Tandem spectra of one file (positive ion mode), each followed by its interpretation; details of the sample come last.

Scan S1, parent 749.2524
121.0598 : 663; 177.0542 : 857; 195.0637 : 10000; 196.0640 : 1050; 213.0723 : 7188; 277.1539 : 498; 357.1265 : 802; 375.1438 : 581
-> Ion formula probably C32H45O20+. Eluted at 1.3 min.
Possible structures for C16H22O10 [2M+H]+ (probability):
  Swertiamarin, C=CC1C(OC2OC(CO)C(O)C(O)C2O)OC=C2C(=O)OCCC21O 0.30
  CC1CC(=O)C2(O)C(C=O)=COC(OC3OC(CO)C(O)C(O)C3O)C12 (in silico) 0.08
  not listed 0.62

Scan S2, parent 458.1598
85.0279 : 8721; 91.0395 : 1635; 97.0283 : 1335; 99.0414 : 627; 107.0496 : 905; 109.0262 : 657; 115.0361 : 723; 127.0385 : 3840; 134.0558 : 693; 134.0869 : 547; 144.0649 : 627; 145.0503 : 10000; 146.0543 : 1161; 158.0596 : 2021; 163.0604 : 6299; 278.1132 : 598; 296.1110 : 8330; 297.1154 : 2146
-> Neutral losses: C6H10O5 to 296.1110. [M+H]+ of C20H27NO11; probably amygdalin, N#CC(OC1OC(COC2OC(CO)C(O)C(O)C2O)C(O)C(O)C1O)c1ccccc1 or a near isomer. This scan alone may not settle the call. Eluted at 4.1 min.
Possible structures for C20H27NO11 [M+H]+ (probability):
  amygdalin, N#CC(OC1OC(COC2OC(CO)C(O)C(O)C2O)C(O)C(O)C1O)c1ccccc1 0.17
  not listed 0.83

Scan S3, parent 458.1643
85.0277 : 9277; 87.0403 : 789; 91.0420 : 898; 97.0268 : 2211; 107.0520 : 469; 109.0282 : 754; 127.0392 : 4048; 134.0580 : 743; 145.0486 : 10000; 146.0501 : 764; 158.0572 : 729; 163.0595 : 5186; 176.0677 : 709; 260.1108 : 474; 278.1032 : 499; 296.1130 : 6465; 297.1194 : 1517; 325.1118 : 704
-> Neutral losses: C6H10O5 to 296.1130. amygdalin, N#CC(OC1OC(COC2OC(CO)C(O)C(O)C2O)C(O)C(O)C1O)c1ccccc1 or a close isomer (C20H27NO11, [M+H]+). Class: Organooxygen compounds. This scan alone may not settle the call. Eluted at 4.1 min.
Possible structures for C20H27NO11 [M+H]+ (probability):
  amygdalin, N#CC(OC1OC(COC2OC(CO)C(O)C(O)C2O)C(O)C(O)C1O)c1ccccc1 0.19
  not listed 0.81

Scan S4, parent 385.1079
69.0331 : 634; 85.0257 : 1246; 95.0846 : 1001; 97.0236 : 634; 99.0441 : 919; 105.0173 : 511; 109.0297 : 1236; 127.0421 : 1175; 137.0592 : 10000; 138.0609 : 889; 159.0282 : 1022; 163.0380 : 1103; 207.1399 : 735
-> Peaks explained: 163.0380 C9H7O3+, 137.0592 C8H9O2+, 109.0297 C6H5O2+. Ion C17H21O10+, likely [M+H]+ of C17H20O10; structure open. Class: Organooxygen compounds. Eluted at 4.4 min.

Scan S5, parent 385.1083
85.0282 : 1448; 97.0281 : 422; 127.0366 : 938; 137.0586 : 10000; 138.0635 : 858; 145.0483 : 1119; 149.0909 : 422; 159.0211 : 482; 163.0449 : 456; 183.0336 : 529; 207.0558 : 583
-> Ion C17H21O10+, likely [M+H]+ of C17H20O10; structure open. Class: Organooxygen compounds. Eluted at 4.4 min.

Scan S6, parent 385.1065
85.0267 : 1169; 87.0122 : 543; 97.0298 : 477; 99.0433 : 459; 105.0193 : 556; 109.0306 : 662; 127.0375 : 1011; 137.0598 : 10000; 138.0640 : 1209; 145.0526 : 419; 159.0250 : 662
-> Ion C17H21O10+, likely [M+H]+ of C17H20O10; structure open. Class: Organooxygen compounds. Eluted at 4.5 min.

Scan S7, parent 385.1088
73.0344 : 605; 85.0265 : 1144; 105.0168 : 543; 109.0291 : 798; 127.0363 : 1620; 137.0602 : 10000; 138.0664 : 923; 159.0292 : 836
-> Fragment formulas: 159.0292 C6H7O5+, 137.0602 C8H9O2+, 109.0291 C6H5O2+, 105.0168 C3H5O4+, 85.0265 C4H5O2+. Ion C17H21O10+, likely [M+H]+ of C17H20O10; structure open. Class: Organooxygen compounds. Eluted at 4.5 min.

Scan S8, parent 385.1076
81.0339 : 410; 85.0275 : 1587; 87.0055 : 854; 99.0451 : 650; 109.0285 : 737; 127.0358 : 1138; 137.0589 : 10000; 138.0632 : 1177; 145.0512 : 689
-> Fragment formulas: 145.0512 C6H9O4+, 137.0589 C8H9O2+, 109.0285 C6H5O2+, 85.0275 C4H5O2+. Ion C17H21O10+, likely [M+H]+ of C17H20O10; structure open. Class: Organooxygen compounds. Eluted at 4.5 min.

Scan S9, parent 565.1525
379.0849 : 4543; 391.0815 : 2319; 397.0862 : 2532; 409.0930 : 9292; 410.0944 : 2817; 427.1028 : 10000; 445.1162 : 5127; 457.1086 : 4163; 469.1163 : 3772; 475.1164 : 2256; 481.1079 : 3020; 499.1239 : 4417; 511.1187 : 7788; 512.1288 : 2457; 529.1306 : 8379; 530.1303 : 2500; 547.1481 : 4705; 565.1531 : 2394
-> Neutral losses: 2 H2O to 529.1306, 3 H2O to 511.1187. Ion C26H29O14+, likely [M+H]+ of C26H28O14; structure open. This scan alone may not settle the call. Eluted at 5.0 min.

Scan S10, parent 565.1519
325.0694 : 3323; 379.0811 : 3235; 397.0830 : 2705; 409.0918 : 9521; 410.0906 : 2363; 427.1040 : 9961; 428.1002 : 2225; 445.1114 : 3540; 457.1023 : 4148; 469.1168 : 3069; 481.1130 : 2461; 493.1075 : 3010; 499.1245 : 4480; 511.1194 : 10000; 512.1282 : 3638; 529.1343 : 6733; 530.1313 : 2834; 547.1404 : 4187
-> Neutral losses: H2O to 547.1404, 2 H2O to 529.1343, 3 H2O to 511.1194. Ion C26H29O14+, likely [M+H]+ of C26H28O14; structure open. Class: Flavonoids. This scan alone may not settle the call. Eluted at 5.0 min.

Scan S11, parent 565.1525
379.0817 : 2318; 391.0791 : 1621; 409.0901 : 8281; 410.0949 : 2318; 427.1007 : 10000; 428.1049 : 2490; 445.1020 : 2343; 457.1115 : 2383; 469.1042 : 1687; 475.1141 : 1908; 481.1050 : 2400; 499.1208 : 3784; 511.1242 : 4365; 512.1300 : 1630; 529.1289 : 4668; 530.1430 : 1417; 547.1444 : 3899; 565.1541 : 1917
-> Neutral losses: H2O to 547.1444, 2 H2O to 529.1289, 3 H2O to 511.1242. Ion C26H29O14+, likely [M+H]+ of C26H28O14; structure open. This scan alone may not settle the call. Eluted at 5.0 min.

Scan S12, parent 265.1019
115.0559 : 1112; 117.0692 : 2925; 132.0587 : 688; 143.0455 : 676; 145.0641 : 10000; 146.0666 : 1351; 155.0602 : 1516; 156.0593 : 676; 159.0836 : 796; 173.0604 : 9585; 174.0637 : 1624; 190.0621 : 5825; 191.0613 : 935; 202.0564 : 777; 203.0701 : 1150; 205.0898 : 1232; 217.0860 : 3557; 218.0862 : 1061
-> Probably not a sample metabolite as such: calcium adduct ion, CaC12H19NO3+. Eluted at 6.4 min.

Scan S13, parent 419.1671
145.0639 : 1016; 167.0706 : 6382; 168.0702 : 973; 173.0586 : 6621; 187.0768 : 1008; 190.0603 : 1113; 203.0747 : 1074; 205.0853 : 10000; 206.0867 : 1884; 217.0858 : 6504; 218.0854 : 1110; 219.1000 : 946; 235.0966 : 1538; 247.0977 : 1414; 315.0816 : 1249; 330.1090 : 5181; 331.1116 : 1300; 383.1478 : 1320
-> Neutral losses: 2 H2O to 383.1478. Likely syringaresinol, COc1cc(C2OCC3C(c4cc(OC)c(O)c(OC)c4)OCC23)cc(OC)c1O (C22H26O8, [M+H]+). Class: Furanoid lignans. This scan alone may not settle the call. Eluted at 6.4 min.
Possible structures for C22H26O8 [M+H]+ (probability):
  syringaresinol, COc1cc(C2OCC3C(c4cc(OC)c(O)c(OC)c4)OCC23)cc(OC)c1O 0.75
  not listed 0.25

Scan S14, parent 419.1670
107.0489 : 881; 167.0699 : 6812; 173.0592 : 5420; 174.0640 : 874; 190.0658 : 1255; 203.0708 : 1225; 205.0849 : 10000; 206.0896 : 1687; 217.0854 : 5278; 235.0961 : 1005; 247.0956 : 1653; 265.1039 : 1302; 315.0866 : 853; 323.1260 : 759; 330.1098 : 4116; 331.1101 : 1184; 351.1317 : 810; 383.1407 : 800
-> Main product ions: 217.0854 C13H13O3+, 205.0849 C12H13O3+, 173.0592 C11H9O2+, 167.0699 C9H11O3+. Likely syringaresinol, COc1cc(C2OCC3C(c4cc(OC)c(O)c(OC)c4)OCC23)cc(OC)c1O (C22H26O8, [M+H]+). Eluted at 6.4 min.
Possible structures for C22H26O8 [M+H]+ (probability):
  syringaresinol, COc1cc(C2OCC3C(c4cc(OC)c(O)c(OC)c4)OCC23)cc(OC)c1O 0.77
  not listed 0.23

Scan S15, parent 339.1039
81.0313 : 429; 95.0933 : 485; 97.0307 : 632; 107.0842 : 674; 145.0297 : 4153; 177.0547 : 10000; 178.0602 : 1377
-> Neutral losses: C6H10O5 to 177.0547. Ion formula probably C16H19O8+. Class: Cinnamic acids and derivatives. Eluted at 7.7 min.

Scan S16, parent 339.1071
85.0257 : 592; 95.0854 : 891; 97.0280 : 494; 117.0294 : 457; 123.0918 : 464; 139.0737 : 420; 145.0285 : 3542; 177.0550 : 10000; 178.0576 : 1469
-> Neutral losses: C6H10O5 to 177.0550. [M+H-H2O]+ of C16H20O9; a weak lead is HY-N2723, COc1cc(C=CC(=O)OCC2OC(O)C(O)C(O)C2O)ccc1O or something close to it. Class: Cinnamic acids and derivatives. Eluted at 7.7 min.
Possible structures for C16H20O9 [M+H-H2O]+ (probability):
  HY-N2723, COc1cc(C=CC(=O)OCC2OC(O)C(O)C(O)C2O)ccc1O 0.11
  Feruloyl Hexoside, COc1cc(C=CC(=O)OC2OC(CO)C(O)C(O)C2O)ccc1O 0.11
  not listed 0.78

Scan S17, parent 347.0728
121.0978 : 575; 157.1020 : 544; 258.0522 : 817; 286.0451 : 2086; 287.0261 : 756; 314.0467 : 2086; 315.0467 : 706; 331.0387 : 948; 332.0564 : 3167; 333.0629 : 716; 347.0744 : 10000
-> Neutral losses: CH4O to 315.0467. Ion formula probably C17H15O8+. This scan alone may not settle the call. Eluted at 7.8 min.

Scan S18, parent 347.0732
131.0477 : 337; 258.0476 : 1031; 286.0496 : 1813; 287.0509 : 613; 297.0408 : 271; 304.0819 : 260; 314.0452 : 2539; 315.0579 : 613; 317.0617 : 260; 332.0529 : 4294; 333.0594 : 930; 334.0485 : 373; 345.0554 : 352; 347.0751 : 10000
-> Ion formula probably C17H15O8+. Eluted at 7.8 min.

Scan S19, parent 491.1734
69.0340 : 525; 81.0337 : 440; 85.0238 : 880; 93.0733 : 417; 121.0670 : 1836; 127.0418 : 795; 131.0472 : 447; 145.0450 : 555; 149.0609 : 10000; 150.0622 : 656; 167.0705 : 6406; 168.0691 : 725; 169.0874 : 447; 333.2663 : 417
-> Neutral losses: C12H20O10 to 167.0705. Ion C21H31O13+, likely [M+H]+ of C21H30O13; structure open. Eluted at 8.2 min.

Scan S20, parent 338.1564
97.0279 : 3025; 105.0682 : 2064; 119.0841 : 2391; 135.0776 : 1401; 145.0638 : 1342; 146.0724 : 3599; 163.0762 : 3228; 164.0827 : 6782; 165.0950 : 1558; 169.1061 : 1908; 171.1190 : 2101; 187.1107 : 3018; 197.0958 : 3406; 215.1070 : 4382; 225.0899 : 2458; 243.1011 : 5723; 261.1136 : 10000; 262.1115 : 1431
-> Probably not a sample metabolite as such: calcium adduct ion, CaC18H27O2Na+. Eluted at 8.4 min.

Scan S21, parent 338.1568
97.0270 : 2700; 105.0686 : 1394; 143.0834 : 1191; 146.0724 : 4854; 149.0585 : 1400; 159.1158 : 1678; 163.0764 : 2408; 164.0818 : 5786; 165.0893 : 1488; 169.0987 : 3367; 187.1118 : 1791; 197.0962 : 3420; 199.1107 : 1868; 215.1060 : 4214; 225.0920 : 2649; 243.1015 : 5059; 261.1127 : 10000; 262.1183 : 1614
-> Probably not a sample metabolite as such: calcium adduct ion, CaC18H27O2Na+. Eluted at 8.4 min.

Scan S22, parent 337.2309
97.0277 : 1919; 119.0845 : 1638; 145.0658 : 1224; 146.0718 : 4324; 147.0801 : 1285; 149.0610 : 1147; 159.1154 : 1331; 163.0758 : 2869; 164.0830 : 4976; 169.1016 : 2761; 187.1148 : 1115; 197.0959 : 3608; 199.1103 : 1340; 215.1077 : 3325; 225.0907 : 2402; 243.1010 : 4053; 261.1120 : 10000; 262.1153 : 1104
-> Probably not a sample metabolite as such: calcium adduct ion, CaC18H35NO2+. Eluted at 8.5 min.

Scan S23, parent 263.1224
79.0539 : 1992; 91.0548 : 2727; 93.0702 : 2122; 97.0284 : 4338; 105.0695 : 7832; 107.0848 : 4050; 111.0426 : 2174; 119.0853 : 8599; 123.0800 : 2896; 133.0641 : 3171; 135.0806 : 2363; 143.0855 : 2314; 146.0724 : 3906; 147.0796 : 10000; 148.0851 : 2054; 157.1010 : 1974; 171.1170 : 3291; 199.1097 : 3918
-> Ion formula probably C13H20NaO4+. This spectrum alone may not be enough to confirm it. Eluted at 9.1 min.

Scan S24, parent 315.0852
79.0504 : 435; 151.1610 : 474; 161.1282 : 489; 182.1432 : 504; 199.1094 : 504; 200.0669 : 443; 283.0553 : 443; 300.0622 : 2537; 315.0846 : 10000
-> Ion formula probably C17H15O6+. This scan alone may not settle the call. Eluted at 11.2 min.
Possible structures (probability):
  Pectolinarigenin, COc1ccc(-c2cc(=O)c3c(O)c(OC)c(O)cc3o2)cc1 as [M+H]+ 0.09
  Velutin, COc1cc(O)c2c(=O)cc(-c3ccc(O)c(OC)c3)oc2c1 as [M+H]+ 0.06
  Rosinidin, COc1cc(-c2oc3cc(=[O+]C)cc(O)c-3cc2O)ccc1O as [M]+ 0.05
  Ermanin, COc1ccc(-c2oc3cc(O)cc(O)c3c(=O)c2OC)cc1 as [M+H]+ 0.05
  not listed 0.75

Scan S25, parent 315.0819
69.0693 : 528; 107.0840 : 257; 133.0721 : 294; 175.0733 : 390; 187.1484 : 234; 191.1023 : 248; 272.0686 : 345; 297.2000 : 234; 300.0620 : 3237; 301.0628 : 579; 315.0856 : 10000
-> Likely metal adduct ion. Eluted at 11.2 min.

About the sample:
MS platform: micrOTOF-Q II
Run details: run type: pooled QC
Title: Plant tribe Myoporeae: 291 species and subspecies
Keywords: Eremophila, Scrophulariaceae, Myoporeae, diterpenoid, serrulatane, viscidane
